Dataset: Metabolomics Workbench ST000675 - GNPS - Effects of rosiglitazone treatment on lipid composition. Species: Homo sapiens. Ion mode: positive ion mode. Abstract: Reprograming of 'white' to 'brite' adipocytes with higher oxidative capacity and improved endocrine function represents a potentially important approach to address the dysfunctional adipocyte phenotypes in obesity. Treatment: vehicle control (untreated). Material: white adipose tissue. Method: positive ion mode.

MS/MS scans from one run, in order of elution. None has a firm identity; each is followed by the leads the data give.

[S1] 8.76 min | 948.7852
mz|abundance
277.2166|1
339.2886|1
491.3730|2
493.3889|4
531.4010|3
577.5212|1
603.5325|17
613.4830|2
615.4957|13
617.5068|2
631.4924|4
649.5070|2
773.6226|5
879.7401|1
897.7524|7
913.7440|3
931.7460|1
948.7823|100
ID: Tentative composition C57H106NO9+.
Annotated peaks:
277.2166 C18H29O2+
339.2886 C21H39O3+
491.3730 C30H51O5+
493.3889 C30H53O5+
531.4010 C33H55O5+
577.5212 C37H69O4+
603.5325 C39H71O4+
615.4957 C39H67O5+
631.4924 C39H67O6+
649.5070 C39H69O7+
773.6226 C48H85O7+
913.7440 C57H101O8+ (H2O + NH3 lost)
948.7823 precursor

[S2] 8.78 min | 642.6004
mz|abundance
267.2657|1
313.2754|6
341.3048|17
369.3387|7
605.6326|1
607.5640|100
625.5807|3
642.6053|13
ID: Tentative composition C39H80NO5+.
Annotated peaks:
341.3048 C21H41O3+
369.3387 C23H45O3+
607.5640 C39H75O4+ (H2O + NH3 lost)
642.6053 precursor

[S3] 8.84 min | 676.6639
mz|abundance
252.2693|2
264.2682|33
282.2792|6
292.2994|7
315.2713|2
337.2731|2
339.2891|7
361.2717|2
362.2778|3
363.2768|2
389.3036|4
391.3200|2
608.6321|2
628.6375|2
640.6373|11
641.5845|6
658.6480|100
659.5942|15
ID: A weak lead: Cer 44:2;O2, C44H85NO3, [M+H]+. Confidence 0.56.
Annotated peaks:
264.2682 C18H34N+
282.2792 C18H36NO+
292.2994 C20H38N+
339.2891 C21H39O3+
640.6373 C44H82NO+ (2 H2O lost)
658.6480 C44H84NO2+ (H2O lost)

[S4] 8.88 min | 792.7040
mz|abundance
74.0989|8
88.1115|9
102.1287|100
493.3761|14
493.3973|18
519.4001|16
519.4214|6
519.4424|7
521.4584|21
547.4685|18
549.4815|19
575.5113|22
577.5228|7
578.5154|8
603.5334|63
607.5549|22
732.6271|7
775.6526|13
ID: Tentative composition C49H94NO6+. Class: Glycerolipids. Confidence 0.83.
Annotated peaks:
493.3761 C29H51NO5+•
519.4424 C33H59O4+
521.4584 C33H61O4+
547.4685 C35H63O4+
577.5228 C37H69O4+
578.5154 C36H68NO4+
603.5334 C39H71O4+

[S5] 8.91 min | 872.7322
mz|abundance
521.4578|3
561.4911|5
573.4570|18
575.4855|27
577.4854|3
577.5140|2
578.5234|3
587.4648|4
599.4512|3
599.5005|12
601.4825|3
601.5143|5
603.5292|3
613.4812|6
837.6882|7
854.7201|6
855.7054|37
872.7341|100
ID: Tentative composition C54H98NO7+. The call may need more than this one scan. Confidence 0.68.
Annotated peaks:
521.4578 C33H61O4+
561.4911 C36H65O4+
575.4855 C33H67O7+
577.4854 C36H65O5+
577.5140 C37H69O4+
587.4648 C37H63O5+
599.5005 C39H67O4+
601.4825 C38H65O5+
601.5143 C39H69O4+
603.5292 C39H71O4+
613.4812 C39H65O5+
854.7201 C54H96NO6+ (H2O lost)
855.7054 C54H95O7+ (NH3 lost)
872.7341 precursor

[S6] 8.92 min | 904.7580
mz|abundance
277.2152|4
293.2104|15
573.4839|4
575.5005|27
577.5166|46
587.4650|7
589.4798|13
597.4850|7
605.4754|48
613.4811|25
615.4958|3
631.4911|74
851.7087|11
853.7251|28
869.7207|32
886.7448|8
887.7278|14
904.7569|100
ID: Tentative composition C55H102NO8+.
Annotated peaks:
277.2152 C18H29O2+
293.2104 C18H29O3+
573.4839 C37H65O4+
575.5005 C37H67O4+
577.5166 C37H69O4+
587.4650 C37H63O5+
589.4798 C37H65O5+
605.4754 C37H65O6+
631.4911 C39H67O6+
851.7087 C55H95O6+ (2 H2O + NH3 lost)
869.7207 C55H97O7+ (H2O + NH3 lost)
886.7448 C55H100NO7+ (H2O lost)
887.7278 C55H99O8+ (NH3 lost)
904.7569 precursor

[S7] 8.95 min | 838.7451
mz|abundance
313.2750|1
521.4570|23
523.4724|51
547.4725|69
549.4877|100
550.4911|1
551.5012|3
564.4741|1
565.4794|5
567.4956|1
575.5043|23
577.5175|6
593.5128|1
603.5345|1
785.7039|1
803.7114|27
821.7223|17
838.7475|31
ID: Likely formula C51H96O7 ([M+NH4]+, ion C51H100NO7+). Class: Glycerolipids. Confidence 0.93.
Annotated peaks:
521.4570 C33H61O4+
523.4724 C33H63O4+
549.4877 C35H65O4+
565.4794 C35H65O5+
577.5175 C37H69O4+
803.7114 C51H95O6+ (H2O + NH3 lost)
821.7223 C51H97O7+ (NH3 lost)
838.7475 precursor

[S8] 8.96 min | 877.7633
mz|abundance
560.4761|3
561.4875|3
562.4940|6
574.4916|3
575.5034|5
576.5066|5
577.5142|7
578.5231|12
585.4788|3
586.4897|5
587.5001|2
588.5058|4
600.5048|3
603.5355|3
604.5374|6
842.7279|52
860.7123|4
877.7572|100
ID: Tentative composition C53H101N2O7+. Another ion of the same compound would help confirm this. Confidence 0.70.
Annotated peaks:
561.4875 C36H65O4+
575.5034 C37H67O4+
585.4788 C33H65N2O6+
603.5355 C39H71O4+
842.7279 C53H96NO6+ (H2O + NH3 lost)
877.7572 precursor

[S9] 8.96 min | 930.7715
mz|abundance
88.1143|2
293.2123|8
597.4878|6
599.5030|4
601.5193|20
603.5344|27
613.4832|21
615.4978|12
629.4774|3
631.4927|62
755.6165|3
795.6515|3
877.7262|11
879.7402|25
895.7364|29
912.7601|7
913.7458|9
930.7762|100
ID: Tentative composition C57H104NO8+.
Annotated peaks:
293.2123 C18H29O3+
597.4878 C39H65O4+
599.5030 C39H67O4+
601.5193 C39H69O4+
603.5344 C39H71O4+
613.4832 C39H65O5+
615.4978 C39H67O5+
629.4774 C39H65O6+
631.4927 C39H67O6+
755.6165 C48H83O6+
877.7262 C57H97O6+ (2 H2O + NH3 lost)
895.7364 C57H99O7+ (H2O + NH3 lost)
912.7601 C57H102NO7+ (H2O lost)
913.7458 C57H101O8+ (NH3 lost)
930.7762 precursor

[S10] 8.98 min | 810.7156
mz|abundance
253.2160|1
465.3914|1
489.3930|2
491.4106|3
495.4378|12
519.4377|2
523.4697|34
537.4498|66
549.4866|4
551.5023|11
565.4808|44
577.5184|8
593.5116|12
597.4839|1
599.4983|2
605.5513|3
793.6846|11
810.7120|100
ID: Tentative composition C49H96NO7+.
Annotated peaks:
495.4378 C31H59O4+
523.4697 C33H63O4+
537.4498 C33H61O5+
549.4866 C35H65O4+
551.5023 C35H67O4+
565.4808 C35H65O5+
577.5184 C37H69O4+
593.5116 C37H69O5+
605.5513 C39H73O4+
793.6846 C49H93O7+ (NH3 lost)
810.7120 precursor

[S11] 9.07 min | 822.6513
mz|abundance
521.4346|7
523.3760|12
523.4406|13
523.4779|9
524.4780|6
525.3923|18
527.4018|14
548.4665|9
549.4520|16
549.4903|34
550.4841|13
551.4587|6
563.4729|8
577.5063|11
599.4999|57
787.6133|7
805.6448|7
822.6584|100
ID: Tentative composition C52H88NO6+. This scan alone may not settle the call. Confidence 0.68.
Annotated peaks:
521.4346 C36H57O2+
523.3760 C34H51O4+
523.4406 C35H57NO2+•
523.4779 C36H61NO+•
525.3923 C34H53O4+
548.4665 C34H62NO4+
549.4520 C34H61O5+
550.4841 C34H64NO4+
563.4729 C38H61NO2+•
577.5063 C36H67NO4+•
599.4999 C39H67O4+
822.6584 precursor

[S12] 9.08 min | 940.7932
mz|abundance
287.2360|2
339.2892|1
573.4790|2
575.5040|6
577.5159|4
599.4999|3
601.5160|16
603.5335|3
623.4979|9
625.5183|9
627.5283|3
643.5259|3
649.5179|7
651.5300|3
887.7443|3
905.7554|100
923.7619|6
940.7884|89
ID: Tentative composition C59H106NO7+.
Annotated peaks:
575.5040 C37H67O4+
601.5160 C39H69O4+
623.4979 C41H67O4+
625.5183 C41H69O4+
905.7554 C59H101O6+ (H2O + NH3 lost)
923.7619 C59H103O7+ (NH3 lost)
940.7884 precursor

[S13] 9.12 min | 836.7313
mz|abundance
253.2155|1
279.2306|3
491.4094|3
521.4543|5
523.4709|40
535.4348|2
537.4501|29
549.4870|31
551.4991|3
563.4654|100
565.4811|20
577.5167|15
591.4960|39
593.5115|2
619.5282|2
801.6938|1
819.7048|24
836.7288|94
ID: Likely formula C51H94O7 ([M+NH4]+, ion C51H98NO7+). Class: Glycerolipids. Confidence 0.99.
Annotated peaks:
521.4543 C33H61O4+
523.4709 C33H63O4+
537.4501 C33H61O5+
549.4870 C35H65O4+
563.4654 C35H63O5+
565.4811 C35H65O5+
577.5167 C37H69O4+
591.4960 C37H67O5+
819.7048 C51H95O7+ (NH3 lost)
836.7288 precursor

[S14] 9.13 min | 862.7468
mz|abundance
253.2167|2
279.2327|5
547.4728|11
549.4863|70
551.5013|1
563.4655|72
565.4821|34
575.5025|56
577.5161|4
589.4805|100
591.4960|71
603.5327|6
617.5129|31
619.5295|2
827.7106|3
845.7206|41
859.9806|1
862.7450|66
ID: Likely formula C53H96O7 ([M+NH4]+, ion C53H100NO7+). Class: Glycerolipids. Confidence 0.99.
Annotated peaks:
279.2327 C18H31O2+
547.4728 C35H63O4+
549.4863 C35H65O4+
563.4655 C35H63O5+
565.4821 C35H65O5+
575.5025 C37H67O4+
589.4805 C37H65O5+
591.4960 C37H67O5+
603.5327 C39H71O4+
617.5129 C39H69O5+
845.7206 C53H97O7+ (NH3 lost)
862.7450 precursor

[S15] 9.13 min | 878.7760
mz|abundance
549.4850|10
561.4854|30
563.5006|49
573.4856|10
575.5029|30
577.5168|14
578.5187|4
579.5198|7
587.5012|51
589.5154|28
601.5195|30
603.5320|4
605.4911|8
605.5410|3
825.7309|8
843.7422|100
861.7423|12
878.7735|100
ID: Tentative composition C54H104NO7+. Confidence 0.60.
Annotated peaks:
549.4850 C35H65O4+
561.4854 C36H65O4+
563.5006 C36H67O4+
575.5029 C37H67O4+
577.5168 C37H69O4+
589.5154 C38H69O4+
825.7309 C54H97O5+ (2 H2O + NH3 lost)
843.7422 C54H99O6+ (H2O + NH3 lost)
878.7735 precursor

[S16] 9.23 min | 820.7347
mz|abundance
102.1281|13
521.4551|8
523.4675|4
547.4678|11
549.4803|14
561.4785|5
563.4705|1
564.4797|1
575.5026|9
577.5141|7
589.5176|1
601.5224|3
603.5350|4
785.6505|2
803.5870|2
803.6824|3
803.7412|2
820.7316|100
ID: Composition C51H98NO6+; not identified further. Class: Glycerolipids. Confidence 0.91.
Annotated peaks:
521.4551 C33H61O4+
523.4675 C33H63O4+
547.4678 C35H63O4+
561.4785 C35H63NO4+•
563.4705 C35H63O5+
575.5026 C37H67O4+
577.5141 C37H69O4+
589.5176 C38H69O4+
603.5350 C39H71O4+
803.7412 C51H97NO5+•
820.7316 precursor

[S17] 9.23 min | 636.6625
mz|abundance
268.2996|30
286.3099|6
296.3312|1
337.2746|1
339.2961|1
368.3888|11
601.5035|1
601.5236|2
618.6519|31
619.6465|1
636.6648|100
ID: Tentatively N-[(2S,3R)-3-hydroxyoctadecan-2-yl]tetracosanamide, CCCCCCCCCCCCCCCCCCCCCCCC(=O)NC(C)C(O)CCCCCCCCCCCCCCC or a related isomer (C42H85NO2, [M+H]+). Confidence 0.53.
Annotated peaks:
268.2996 C18H38N+
286.3099 C18H40NO+
368.3888 C24H50NO+
618.6519 C42H84NO+ (H2O lost)
636.6648 precursor
Ranked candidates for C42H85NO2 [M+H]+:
0.53 N-[(2S,3R)-3-hydroxyoctadecan-2-yl]tetracosanamide, CCCCCCCCCCCCCCCCCCCCCCCC(=O)NC(C)C(O)CCCCCCCCCCCCCCC
0.05 N-(1-hydroxyoctadecan-2-yl)tetracosanamide, CCCCCCCCCCCCCCCCCCCCCCCC(=O)NC(CO)CCCCCCCCCCCCCCCC
0.42 something else

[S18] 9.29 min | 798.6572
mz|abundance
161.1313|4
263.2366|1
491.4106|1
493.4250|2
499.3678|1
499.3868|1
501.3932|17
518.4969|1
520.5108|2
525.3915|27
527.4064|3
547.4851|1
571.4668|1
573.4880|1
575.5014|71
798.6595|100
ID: Tentative composition C50H88NO6+.
Annotated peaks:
161.1313 C12H17+
501.3932 C32H53O4+
525.3915 C34H53O4+
575.5014 C37H67O4+
798.6595 precursor

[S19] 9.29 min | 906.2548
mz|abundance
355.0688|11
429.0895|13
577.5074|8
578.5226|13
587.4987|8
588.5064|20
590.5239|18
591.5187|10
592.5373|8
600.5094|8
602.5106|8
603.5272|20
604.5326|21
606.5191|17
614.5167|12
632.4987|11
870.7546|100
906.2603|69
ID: Reads as siloxane background ion. This scan alone may not settle the call. Confidence 0.93.

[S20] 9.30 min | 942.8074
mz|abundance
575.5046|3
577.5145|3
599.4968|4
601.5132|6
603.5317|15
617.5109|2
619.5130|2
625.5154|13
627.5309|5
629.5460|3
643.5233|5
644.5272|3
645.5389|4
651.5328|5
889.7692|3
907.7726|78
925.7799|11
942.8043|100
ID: Likely formula C59H104O7 ([M+NH4]+, ion C59H108NO7+). Confidence 0.73.
Annotated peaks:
577.5145 C37H69O4+
603.5317 C39H71O4+
625.5154 C41H69O4+
627.5309 C41H71O4+
629.5460 C41H73O4+
907.7726 C59H103O6+ (H2O + NH3 lost)
925.7799 C59H105O7+ (NH3 lost)
942.8043 precursor

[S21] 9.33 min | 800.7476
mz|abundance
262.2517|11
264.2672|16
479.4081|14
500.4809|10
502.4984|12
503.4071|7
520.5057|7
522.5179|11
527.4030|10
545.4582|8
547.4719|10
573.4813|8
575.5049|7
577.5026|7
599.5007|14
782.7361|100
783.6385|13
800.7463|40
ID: A weak lead: Cer 52:4;O3, C52H97NO4, [M+H]+. Confidence 0.69.
Annotated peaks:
262.2517 C18H32N+
264.2672 C18H34N+
479.4081 C30H55O4+
500.4809 C34H62NO+
502.4984 C34H64NO+
503.4071 C32H55O4+
520.5057 C34H66NO2+
522.5179 C38H66+•
545.4582 C35H61O4+
547.4719 C35H63O4+
575.5049 C37H67O4+
782.7361 C52H96NO3+ (H2O lost)
800.7463 precursor

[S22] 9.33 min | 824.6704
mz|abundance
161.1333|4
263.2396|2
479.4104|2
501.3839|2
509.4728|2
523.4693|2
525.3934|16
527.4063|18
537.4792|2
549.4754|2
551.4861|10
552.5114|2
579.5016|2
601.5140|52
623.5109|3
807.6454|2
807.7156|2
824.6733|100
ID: Tentative composition C52H90NO6+.
Annotated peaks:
161.1333 C12H17+
479.4104 C30H55O4+
525.3934 C34H53O4+
527.4063 C34H55O4+
601.5140 C39H69O4+
824.6733 precursor

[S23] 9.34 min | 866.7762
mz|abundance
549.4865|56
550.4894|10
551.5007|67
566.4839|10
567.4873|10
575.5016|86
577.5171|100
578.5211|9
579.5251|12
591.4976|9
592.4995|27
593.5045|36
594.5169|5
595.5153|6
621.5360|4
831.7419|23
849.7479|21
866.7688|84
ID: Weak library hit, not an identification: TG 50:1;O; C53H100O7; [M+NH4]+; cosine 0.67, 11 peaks. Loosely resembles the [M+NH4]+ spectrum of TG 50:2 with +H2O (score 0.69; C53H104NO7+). No confident formula. Neutral losses: NH3 to 849.7479, H2O + NH3 to 831.7419.

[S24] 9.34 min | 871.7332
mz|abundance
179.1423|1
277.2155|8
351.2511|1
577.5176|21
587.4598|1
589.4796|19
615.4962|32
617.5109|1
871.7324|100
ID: Tentative composition C53H100NaO7+.
Annotated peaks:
179.1423 C12H19O+
615.4962 C37H68NaO5+
871.7324 precursor

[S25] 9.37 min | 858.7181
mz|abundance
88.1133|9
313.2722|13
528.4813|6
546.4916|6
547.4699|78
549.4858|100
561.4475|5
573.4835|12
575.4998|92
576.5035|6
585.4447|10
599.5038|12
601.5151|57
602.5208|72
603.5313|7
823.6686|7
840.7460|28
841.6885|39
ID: Tentative composition C53H96NO7+. Class: Glycerolipids. Confidence 0.70.
Annotated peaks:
313.2722 C19H37O3+
546.4916 C35H64NO3+
547.4699 C35H63O4+
549.4858 C35H65O4+
561.4475 C35H61O5+
573.4835 C37H65O4+
575.4998 C37H67O4+
599.5038 C39H67O4+
601.5151 C39H69O4+
603.5313 C39H71O4+
841.6885 C53H93O7+ (NH3 lost)
